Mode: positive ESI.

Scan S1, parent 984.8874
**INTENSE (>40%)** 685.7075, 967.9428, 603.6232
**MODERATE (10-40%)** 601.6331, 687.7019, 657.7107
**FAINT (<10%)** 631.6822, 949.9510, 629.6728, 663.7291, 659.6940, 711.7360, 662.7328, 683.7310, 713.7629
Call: Tentative composition C63H118NO6+. This scan alone may not settle the call. RT 72.6 min.

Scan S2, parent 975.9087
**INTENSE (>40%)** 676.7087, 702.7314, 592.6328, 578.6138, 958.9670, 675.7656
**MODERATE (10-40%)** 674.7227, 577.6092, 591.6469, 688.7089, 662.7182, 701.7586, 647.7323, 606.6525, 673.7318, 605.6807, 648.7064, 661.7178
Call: Tentative composition C62H120NO6+. The selected precursor is its M+1 isotope peak. RT 73.3 min.

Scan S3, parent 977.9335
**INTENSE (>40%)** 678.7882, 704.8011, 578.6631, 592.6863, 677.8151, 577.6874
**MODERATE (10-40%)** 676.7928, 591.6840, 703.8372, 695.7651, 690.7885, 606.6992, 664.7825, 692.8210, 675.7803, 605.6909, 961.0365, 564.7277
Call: Tentative composition C62H122NO6+. The selected precursor is its M+1 isotope peak. RT 74.0 min.

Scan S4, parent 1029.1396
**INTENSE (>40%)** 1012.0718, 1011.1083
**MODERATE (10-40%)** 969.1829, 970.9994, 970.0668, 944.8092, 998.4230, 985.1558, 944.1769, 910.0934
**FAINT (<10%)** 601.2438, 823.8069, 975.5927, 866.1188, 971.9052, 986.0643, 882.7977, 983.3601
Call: Mass differences fit CO2 to 985.1558, C3H9N to 970.0668. RT 76.7 min.

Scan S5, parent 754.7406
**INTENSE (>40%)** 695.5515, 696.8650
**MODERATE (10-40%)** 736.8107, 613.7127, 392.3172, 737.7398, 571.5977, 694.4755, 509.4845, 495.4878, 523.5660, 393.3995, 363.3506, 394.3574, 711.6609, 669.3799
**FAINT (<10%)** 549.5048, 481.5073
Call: Tentative composition C51H96NO2+. Much of the strong signal is not assigned to this ion. RT 77.1 min.

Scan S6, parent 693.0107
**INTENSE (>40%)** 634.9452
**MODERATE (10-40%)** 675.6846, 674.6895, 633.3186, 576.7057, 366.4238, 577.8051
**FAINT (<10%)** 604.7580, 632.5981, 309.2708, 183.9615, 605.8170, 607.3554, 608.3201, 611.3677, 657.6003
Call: Likely inorganic or metal-containing ion. RT 77.2 min.

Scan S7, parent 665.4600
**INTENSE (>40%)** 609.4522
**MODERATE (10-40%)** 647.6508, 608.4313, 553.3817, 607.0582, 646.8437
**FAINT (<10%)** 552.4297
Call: Tentative composition C42H64O4P+. The selected precursor is its M+2 isotope peak. RT 79.5 min.

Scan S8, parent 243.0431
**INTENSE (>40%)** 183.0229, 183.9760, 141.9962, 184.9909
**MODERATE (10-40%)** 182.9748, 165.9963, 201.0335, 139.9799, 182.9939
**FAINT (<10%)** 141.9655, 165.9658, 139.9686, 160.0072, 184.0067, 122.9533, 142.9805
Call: Mass differences fit C2H2O to 201.0335, C2H4O2 to 183.0229. RT 80.4 min.

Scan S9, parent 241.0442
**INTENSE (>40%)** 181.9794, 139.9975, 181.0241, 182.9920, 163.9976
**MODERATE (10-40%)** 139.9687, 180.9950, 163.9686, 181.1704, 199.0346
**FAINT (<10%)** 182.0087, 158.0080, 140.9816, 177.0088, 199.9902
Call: Mass differences fit C2H2O to 199.0346, C2H4O2 to 181.0241. RT 82.2 min.

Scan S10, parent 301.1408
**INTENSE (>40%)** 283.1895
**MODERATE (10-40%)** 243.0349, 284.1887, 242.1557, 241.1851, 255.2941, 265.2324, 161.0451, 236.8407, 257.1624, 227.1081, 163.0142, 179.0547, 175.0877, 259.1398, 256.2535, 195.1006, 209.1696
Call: Tentative composition C16H22NaO4+. This ion alone may not settle the call. Much of the strong signal is not assigned to this ion. RT 84.1 min.

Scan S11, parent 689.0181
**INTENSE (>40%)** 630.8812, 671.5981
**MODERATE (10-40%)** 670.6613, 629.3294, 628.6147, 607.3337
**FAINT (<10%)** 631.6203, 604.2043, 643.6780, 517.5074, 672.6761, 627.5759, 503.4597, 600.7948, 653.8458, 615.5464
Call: Likely inorganic or metal-containing ion. This scan alone may not settle the call. RT 84.5 min.

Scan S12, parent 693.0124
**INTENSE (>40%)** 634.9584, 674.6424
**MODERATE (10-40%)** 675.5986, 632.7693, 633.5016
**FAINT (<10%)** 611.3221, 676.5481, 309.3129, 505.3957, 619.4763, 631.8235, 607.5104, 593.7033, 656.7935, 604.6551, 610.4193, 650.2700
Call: Likely inorganic or metal-containing ion. RT 85.9 min.

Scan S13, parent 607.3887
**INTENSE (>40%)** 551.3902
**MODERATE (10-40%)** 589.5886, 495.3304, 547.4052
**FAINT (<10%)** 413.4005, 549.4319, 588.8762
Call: Tentative composition C38H56O4P+. This scan alone may not settle the call. Much of the strong signal is not assigned to this ion. RT 85.9 min.

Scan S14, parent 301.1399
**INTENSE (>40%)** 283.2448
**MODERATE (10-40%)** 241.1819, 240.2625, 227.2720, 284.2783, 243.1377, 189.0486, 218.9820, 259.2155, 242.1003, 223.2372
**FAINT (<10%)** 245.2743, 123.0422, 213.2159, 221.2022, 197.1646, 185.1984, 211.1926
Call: Ion formula C16H22NaO4+; adduct and structure open. This ion alone may not settle the call. Much of the strong signal is not assigned to this ion. RT 86.6 min.

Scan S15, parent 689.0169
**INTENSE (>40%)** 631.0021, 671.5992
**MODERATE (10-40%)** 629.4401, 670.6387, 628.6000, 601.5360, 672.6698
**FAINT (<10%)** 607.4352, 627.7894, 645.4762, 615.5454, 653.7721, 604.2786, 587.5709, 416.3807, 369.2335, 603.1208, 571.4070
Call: Likely inorganic or metal-containing ion. This scan alone may not settle the call. RT 86.8 min.

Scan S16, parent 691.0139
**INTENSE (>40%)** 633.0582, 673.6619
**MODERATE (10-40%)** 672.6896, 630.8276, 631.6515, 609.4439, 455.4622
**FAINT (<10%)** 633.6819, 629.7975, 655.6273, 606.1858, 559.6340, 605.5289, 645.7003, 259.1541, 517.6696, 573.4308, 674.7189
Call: Likely inorganic or metal-containing ion. RT 87.4 min.

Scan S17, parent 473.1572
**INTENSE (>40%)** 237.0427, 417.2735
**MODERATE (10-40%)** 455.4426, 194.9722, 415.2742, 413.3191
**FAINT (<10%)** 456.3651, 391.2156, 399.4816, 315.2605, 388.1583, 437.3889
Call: Tentative composition C23H26ClN4O5+. RT 89.5 min.

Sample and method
Organism or sample type: Homo sapiens
Instrument: LTQ Orbitrap Velos
Time: 0 hours
Treatment: mock infection
Method: lipidomics, positive mode
Material: Calu-3 2B4 cells
Project: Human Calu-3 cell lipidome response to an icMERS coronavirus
